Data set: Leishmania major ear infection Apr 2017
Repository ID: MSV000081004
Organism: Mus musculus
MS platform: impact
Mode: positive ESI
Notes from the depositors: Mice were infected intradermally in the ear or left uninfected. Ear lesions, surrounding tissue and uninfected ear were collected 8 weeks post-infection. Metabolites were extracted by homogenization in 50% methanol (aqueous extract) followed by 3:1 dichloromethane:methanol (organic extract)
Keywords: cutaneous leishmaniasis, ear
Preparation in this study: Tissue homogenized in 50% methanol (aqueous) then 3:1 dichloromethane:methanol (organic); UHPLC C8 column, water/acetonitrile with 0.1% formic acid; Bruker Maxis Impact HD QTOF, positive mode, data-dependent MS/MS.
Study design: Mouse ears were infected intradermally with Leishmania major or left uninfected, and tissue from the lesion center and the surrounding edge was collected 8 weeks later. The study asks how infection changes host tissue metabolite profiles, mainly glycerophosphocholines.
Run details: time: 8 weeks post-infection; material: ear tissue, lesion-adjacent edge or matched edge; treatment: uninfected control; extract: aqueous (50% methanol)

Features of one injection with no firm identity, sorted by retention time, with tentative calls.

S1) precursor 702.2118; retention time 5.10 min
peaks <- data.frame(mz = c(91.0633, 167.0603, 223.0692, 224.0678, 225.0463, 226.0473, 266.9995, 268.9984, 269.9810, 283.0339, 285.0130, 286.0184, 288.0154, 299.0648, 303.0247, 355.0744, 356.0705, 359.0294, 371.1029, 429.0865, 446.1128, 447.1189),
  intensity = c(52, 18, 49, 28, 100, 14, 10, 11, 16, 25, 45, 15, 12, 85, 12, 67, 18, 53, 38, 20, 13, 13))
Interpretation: Reads as siloxane background ion. This scan alone may not settle the call. Confidence 0.93.

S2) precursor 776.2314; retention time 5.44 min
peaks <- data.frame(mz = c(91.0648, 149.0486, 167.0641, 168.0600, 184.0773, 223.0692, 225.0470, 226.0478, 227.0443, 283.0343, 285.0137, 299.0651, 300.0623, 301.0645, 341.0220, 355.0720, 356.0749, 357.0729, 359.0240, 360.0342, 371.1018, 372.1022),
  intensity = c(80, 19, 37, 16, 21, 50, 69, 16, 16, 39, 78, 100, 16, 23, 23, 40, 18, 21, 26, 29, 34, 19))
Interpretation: Reads as siloxane background ion. Confidence 0.95.

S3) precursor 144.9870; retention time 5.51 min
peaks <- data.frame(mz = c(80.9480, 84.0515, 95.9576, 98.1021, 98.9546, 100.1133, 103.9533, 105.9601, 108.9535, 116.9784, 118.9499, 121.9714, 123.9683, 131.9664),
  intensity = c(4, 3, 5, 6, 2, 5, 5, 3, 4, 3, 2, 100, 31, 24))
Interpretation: Reads as inorganic or metal-containing ion. Confidence 0.80.

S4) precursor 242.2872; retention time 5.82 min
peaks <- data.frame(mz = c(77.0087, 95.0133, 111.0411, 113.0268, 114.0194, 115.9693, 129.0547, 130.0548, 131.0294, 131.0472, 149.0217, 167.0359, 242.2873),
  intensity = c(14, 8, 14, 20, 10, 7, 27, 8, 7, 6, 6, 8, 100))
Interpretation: Unknown.

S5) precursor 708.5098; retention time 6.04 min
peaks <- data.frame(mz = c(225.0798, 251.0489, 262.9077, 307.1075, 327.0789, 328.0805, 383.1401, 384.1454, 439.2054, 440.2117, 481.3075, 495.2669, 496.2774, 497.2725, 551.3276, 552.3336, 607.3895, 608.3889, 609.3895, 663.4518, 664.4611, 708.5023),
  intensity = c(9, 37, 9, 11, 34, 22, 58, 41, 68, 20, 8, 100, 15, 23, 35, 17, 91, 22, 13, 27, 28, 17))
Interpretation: Precursor loses C2H7N to 663.4518. Tentative formulas, best first: C37H76NO7P2+ 0.16.

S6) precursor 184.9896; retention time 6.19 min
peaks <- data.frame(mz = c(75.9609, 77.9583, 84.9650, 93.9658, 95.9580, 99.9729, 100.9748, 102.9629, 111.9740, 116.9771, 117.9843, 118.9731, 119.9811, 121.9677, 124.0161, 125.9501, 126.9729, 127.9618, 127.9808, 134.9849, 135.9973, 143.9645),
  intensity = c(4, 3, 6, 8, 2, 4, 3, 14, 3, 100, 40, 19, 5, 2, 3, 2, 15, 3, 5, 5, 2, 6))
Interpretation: Reads as inorganic or metal-containing ion. Confidence 0.80.

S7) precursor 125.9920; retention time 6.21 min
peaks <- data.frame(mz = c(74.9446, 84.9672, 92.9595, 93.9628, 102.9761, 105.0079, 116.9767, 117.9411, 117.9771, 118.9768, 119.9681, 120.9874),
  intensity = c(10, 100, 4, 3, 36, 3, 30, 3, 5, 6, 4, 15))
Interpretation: Reads as inorganic or metal-containing ion. Confidence 0.80.

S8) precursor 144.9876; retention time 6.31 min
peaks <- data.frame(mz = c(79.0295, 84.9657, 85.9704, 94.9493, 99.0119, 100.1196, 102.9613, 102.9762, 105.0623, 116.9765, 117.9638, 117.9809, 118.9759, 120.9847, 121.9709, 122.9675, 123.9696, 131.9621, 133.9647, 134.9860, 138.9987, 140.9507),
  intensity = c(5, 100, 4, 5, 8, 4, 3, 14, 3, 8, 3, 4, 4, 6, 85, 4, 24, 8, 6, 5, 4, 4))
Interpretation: Reads as inorganic or metal-containing ion. Confidence 0.80.

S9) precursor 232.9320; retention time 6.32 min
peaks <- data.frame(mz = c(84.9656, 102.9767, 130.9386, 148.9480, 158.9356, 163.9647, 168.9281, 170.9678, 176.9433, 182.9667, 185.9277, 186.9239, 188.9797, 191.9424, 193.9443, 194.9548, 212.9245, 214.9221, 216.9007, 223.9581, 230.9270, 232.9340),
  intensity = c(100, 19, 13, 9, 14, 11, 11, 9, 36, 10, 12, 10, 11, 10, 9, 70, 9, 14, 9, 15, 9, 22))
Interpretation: Reads as inorganic or metal-containing ion. This scan alone may not settle the call. Confidence 0.78.

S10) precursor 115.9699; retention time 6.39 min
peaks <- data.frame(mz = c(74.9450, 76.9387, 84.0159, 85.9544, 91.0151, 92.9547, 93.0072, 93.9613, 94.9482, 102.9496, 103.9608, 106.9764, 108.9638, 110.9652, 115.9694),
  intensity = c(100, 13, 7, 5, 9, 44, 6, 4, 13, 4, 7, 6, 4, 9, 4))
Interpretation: Reads as inorganic or metal-containing ion. Confidence 0.80.

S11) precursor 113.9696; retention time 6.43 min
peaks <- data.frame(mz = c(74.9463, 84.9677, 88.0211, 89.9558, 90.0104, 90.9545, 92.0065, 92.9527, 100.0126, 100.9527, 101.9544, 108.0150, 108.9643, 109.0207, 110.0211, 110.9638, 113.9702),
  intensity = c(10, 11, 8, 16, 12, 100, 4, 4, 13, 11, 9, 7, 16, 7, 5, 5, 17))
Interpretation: Reads as inorganic or metal-containing ion. This scan alone may not settle the call. Confidence 0.78.

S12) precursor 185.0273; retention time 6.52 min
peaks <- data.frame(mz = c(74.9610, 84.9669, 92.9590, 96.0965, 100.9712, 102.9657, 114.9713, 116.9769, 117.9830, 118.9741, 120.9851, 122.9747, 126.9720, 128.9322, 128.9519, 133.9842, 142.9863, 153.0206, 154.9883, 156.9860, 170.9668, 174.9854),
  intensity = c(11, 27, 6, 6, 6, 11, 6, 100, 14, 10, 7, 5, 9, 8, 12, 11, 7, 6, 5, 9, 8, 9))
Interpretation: Reads as inorganic or metal-containing ion. This scan alone may not settle the call. Confidence 0.78.

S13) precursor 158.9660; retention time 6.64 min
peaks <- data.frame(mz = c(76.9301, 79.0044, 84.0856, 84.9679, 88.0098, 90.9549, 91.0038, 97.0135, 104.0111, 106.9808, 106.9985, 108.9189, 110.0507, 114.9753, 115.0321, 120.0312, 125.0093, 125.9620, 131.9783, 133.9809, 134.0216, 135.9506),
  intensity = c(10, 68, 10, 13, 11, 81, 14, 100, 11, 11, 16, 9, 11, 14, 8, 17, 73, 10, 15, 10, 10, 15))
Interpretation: Reads as inorganic or metal-containing ion. This scan alone may not settle the call. Confidence 0.78.

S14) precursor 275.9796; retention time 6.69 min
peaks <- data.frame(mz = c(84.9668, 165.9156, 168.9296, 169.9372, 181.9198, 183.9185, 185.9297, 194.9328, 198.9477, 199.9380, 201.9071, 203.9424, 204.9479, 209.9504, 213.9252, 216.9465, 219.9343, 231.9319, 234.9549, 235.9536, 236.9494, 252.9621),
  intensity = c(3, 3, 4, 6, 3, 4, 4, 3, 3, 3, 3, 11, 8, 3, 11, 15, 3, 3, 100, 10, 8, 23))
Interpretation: Reads as inorganic or metal-containing ion. Confidence 0.80.

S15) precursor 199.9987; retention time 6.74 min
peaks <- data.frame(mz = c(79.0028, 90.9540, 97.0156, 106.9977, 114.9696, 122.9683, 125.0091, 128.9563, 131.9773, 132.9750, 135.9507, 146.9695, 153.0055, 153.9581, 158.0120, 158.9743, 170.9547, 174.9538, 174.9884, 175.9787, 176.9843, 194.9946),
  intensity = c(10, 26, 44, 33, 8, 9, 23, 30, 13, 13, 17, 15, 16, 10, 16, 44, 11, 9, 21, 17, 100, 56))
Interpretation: Reads as inorganic or metal-containing ion. This scan alone may not settle the call. Confidence 0.78.

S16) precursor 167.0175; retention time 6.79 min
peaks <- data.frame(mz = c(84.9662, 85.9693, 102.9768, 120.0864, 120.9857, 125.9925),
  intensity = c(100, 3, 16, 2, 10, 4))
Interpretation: Reads as inorganic or metal-containing ion. Confidence 0.80.

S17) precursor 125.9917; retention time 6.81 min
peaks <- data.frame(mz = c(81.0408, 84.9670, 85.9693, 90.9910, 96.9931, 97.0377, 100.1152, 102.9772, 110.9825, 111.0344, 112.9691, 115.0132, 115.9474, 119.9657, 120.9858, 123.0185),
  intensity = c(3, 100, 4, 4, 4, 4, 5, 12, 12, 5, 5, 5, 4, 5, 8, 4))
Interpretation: Reads as inorganic or metal-containing ion. Confidence 0.80.

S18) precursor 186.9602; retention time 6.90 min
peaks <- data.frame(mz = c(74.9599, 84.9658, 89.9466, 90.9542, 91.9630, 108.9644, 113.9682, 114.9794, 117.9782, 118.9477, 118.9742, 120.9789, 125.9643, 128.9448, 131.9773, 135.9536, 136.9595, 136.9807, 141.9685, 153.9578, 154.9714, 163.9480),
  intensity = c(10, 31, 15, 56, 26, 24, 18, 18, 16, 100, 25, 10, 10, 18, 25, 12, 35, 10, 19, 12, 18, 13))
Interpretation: Reads as inorganic or metal-containing ion. This scan alone may not settle the call. Confidence 0.77.

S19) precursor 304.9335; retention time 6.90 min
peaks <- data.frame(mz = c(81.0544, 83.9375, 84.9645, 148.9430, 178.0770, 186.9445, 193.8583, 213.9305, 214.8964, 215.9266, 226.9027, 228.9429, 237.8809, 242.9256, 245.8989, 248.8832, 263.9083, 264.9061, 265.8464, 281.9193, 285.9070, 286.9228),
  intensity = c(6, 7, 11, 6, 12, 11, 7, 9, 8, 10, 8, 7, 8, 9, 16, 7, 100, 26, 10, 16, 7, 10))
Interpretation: Reads as inorganic or metal-containing ion. This scan alone may not settle the call. Confidence 0.78.

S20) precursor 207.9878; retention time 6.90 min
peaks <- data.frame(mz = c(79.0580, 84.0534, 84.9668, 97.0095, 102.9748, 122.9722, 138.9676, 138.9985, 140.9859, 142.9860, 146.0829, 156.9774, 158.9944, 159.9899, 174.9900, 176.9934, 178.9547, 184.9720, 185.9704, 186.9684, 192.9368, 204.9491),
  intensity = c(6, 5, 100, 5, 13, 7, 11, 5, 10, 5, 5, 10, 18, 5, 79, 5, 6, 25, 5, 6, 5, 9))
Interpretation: Reads as inorganic or metal-containing ion. Confidence 0.80.

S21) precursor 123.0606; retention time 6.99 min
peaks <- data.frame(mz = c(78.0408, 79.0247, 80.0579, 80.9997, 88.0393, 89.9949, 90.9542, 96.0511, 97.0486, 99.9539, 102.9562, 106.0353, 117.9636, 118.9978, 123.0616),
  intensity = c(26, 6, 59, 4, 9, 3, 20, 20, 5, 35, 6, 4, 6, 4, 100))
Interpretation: Precursor loses HCN to 96.0511.

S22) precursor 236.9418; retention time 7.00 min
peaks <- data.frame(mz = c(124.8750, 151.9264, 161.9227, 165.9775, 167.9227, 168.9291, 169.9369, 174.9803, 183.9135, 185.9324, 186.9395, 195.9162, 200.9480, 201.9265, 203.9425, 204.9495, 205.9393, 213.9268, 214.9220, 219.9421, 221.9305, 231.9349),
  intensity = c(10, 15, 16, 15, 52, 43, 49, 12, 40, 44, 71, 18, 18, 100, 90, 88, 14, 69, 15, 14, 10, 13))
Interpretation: Reads as inorganic or metal-containing ion. Confidence 0.80.
